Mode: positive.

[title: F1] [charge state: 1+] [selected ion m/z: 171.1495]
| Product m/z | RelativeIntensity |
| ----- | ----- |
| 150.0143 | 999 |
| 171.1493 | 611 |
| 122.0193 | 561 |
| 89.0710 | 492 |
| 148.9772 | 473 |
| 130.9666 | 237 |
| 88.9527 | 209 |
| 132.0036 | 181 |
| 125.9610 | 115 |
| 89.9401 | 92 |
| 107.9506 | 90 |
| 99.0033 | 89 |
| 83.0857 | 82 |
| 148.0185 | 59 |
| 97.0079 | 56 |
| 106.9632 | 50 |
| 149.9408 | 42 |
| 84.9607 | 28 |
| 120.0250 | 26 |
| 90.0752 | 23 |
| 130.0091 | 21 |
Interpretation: Best ion formula, uncertain: C9H19N2O+. Another ion of the same compound would help confirm this. Much of the strong signal is not assigned to this ion. Retention time: 2.4 min.

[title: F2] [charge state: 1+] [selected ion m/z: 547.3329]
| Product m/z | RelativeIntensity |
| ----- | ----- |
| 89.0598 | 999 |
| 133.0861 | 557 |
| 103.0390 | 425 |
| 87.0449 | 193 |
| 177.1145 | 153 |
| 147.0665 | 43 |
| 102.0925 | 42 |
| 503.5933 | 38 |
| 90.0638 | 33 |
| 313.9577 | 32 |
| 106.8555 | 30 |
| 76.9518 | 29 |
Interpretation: Likely dodecaethylene glycol, OCCOCCOCCOCCOCCOCCOCCOCCOCCOCCOCCOCCO (C24H50O13, [M+H]+). Likely class: Organooxygen compounds. Confidence 0.81. Retention time: 2.4 min.
Structure candidates for C24H50O13 [M+H]+, most likely first: dodecaethylene glycol, OCCOCCOCCOCCOCCOCCOCCOCCOCCOCCOCCOCCO, p=0.81; not listed, p=0.19
Fragment ions: 133.0861: C6H13O3+ from *CCOCCOCCO; 103.0390: C4H7O3+; 89.0598: C4H9O2+ from *CCOCCO; 87.0449: C4H7O2+

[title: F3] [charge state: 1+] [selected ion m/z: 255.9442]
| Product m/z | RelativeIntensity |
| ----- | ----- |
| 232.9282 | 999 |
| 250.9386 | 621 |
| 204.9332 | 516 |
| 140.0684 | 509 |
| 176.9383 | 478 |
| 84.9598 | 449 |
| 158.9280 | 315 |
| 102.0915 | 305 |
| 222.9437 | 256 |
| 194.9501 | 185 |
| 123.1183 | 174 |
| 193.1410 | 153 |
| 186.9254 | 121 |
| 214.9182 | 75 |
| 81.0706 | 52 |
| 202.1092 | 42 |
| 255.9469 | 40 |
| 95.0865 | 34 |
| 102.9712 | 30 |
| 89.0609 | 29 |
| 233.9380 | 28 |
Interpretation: Likely inorganic or metal-containing ion. Confidence 0.80. Retention time: 2.4 min.

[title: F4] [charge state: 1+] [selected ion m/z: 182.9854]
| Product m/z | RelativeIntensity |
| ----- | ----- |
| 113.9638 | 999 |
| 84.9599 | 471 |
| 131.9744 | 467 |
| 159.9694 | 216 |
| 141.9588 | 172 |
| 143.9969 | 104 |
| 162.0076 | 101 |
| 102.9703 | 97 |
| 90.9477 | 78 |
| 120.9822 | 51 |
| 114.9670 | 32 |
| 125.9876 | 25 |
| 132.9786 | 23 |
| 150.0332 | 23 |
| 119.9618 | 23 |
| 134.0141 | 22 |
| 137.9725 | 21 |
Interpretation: Likely inorganic or metal-containing ion. Confidence 0.80. Retention time: 2.4 min.

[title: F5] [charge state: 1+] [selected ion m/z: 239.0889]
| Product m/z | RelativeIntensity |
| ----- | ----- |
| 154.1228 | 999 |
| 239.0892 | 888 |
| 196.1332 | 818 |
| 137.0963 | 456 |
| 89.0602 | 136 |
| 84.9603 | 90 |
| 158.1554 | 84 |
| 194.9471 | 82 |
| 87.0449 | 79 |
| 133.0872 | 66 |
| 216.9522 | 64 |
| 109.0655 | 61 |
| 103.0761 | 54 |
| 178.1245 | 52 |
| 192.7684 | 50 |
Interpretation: The ion is C10H16NaO5+. Another ion of the same compound would help confirm this. Much of the strong signal is not assigned to this ion. Retention time: 2.4 min.

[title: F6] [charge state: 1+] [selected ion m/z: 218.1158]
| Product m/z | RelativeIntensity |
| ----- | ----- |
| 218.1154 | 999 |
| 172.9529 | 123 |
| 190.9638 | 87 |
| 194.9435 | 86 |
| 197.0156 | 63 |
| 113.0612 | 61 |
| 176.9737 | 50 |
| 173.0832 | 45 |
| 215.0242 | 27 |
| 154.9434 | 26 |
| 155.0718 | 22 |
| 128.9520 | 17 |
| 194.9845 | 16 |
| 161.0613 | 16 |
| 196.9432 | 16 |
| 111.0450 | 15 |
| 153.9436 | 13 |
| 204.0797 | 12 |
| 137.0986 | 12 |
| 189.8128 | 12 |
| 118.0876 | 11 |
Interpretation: Best ion formula, uncertain: C11H17NNaO2+. This scan alone may not settle the call. Retention time: 2.4 min.

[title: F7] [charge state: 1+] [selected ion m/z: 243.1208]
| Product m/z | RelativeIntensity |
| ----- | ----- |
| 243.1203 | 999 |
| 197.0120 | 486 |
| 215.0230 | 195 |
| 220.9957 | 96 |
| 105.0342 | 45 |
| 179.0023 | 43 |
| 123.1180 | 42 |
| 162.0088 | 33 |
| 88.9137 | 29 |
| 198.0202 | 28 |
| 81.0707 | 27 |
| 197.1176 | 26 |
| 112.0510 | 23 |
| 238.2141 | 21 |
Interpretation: Not annotated. Retention time: 2.4 min.

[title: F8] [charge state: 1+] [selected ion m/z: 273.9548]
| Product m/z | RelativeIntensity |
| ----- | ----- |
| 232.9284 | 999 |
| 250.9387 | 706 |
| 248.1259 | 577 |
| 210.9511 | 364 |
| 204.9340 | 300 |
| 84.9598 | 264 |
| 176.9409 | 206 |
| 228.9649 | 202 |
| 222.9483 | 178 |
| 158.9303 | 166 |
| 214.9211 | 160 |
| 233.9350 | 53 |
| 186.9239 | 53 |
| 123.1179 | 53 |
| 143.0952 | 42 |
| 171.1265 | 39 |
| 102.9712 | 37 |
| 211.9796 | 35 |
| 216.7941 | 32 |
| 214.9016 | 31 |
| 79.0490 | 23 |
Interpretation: Likely inorganic or metal-containing ion. Confidence 0.80. Retention time: 2.5 min.

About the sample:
Source: Zea mays with Bacillus subtilis
Instrument: Q-Exactive
Preparation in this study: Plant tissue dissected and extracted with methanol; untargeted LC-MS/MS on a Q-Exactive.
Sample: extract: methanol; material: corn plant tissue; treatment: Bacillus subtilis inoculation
Project: Corn-Bacillus Interaction V
Keywords: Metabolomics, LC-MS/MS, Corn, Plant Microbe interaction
